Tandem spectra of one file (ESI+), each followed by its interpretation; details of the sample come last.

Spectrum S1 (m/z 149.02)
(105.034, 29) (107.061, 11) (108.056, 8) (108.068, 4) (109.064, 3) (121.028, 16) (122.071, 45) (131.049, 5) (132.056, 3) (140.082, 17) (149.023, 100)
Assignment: No annotation. RT 10.7 min.

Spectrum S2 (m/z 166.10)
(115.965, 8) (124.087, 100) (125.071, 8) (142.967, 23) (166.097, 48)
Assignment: No confident match or formula. RT 10.7 min.

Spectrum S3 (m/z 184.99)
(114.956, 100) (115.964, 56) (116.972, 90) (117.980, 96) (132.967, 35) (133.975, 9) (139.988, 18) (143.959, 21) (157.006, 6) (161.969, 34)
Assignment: Likely inorganic or metal-containing ion. RT 10.7 min.

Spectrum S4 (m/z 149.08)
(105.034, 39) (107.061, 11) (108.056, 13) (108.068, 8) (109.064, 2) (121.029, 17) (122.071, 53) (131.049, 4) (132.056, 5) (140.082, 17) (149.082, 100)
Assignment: Not annotated. RT 10.8 min.

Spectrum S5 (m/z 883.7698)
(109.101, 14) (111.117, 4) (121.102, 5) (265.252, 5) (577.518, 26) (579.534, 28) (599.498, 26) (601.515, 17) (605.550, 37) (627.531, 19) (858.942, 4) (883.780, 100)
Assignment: Small ions: 111.117 C8H15+, 109.101 C8H13+. RT 10.8 min.

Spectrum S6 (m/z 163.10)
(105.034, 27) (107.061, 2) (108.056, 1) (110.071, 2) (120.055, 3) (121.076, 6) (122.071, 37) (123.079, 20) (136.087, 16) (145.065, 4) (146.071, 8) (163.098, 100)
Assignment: Small ions: 121.076 C7H9N2+, 107.061 C6H7N2+. RT 10.8 min.

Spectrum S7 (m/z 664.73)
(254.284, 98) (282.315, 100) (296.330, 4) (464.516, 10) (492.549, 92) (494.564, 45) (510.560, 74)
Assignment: Not annotated. RT 10.8 min.

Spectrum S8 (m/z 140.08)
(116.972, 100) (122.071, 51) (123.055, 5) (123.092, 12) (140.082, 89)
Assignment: Small ions: 123.055 C6H7N2O+, 122.071 C6H8N3+. RT 10.8 min.

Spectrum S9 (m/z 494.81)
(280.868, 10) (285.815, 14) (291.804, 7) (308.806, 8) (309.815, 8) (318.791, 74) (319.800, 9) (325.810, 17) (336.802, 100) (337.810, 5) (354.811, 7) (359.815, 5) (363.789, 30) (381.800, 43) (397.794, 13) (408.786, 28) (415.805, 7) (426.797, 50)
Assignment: Likely inorganic or metal-containing ion. RT 10.8 min.

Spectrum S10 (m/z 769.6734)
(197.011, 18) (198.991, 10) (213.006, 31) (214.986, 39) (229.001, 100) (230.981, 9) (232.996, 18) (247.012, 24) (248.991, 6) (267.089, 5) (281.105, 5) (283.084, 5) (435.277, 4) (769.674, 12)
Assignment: Tentative composition C46H90NO7+. What was isolated is the M+1 isotope of that ion. RT 10.8 min.

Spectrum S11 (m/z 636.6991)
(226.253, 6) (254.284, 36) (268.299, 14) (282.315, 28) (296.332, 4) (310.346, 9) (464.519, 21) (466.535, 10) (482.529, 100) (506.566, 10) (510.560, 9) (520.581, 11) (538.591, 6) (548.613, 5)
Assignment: Not annotated. RT 10.8 min.

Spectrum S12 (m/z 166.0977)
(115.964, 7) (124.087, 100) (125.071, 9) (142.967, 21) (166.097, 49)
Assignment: Small ions: 125.071 C6H9N2O+, 124.087 C6H10N3+. RT 10.8 min.

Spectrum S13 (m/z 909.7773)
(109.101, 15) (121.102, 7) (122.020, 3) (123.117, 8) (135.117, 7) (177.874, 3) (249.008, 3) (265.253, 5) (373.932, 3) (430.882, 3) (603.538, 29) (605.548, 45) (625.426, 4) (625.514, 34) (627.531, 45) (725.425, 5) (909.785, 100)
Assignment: Small ions: 135.117 C10H15+, 123.117 C9H15+, 109.101 C8H13+. RT 10.8 min.

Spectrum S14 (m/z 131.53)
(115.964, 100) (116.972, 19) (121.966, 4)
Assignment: Likely inorganic or metal-containing ion. RT 10.8 min.

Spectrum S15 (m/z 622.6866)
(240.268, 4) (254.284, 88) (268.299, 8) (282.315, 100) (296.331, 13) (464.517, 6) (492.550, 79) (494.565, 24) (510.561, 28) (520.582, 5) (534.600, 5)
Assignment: Unknown. RT 10.9 min.

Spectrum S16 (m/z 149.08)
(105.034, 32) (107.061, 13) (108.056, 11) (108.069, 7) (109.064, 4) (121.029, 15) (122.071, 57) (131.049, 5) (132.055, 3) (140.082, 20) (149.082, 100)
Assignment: Small ions: 132.055 C7H6N3+. RT 10.9 min.

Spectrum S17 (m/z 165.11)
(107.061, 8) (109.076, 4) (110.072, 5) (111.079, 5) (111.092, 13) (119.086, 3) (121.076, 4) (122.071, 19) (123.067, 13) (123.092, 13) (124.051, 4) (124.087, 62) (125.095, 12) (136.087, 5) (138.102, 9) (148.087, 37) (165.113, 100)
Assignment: Small ions: 111.092 C6H11N2+. RT 10.9 min.

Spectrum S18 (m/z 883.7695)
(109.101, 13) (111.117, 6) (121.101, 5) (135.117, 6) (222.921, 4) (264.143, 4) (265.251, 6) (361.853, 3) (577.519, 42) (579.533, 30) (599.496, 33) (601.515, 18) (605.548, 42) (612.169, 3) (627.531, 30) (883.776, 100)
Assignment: Small ions: 135.117 C10H15+, 111.117 C8H15+, 109.101 C8H13+. RT 10.9 min.

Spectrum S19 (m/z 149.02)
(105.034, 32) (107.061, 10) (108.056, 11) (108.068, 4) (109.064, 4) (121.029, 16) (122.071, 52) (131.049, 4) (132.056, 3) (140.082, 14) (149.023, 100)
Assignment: Unknown. RT 10.9 min.

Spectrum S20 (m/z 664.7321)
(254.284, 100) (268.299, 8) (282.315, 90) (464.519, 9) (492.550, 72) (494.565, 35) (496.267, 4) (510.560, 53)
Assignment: No annotation. RT 10.9 min.

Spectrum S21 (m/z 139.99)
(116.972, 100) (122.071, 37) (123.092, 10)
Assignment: No annotation. RT 10.9 min.

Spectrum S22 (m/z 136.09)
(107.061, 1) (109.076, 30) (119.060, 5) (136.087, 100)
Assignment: Not annotated. RT 10.9 min.

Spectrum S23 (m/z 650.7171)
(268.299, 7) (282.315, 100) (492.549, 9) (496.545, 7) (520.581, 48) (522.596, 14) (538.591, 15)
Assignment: No confident match or formula. RT 10.9 min.

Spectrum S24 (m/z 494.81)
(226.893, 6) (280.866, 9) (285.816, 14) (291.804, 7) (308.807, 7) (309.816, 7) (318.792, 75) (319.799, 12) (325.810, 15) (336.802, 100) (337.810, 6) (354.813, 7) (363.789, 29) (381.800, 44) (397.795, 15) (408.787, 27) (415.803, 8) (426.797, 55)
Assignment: Likely inorganic or metal-containing ion. RT 10.9 min.

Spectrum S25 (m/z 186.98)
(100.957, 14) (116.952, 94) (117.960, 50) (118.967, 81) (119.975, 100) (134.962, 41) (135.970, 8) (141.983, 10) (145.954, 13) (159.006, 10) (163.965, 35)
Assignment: Likely inorganic or metal-containing ion. RT 10.9 min.

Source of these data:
Organisms in the study include: Homo sapiens, Felis catus
Acquired on: qExactive
Preparation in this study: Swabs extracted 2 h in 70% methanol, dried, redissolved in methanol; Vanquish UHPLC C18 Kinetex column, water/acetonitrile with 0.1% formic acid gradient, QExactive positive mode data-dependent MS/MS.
Extract: 70% methanol swab extract
Method: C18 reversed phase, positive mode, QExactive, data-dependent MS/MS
Project: Fermentation Festival Samples GNPS
Keywords: Fermentation
MassIVE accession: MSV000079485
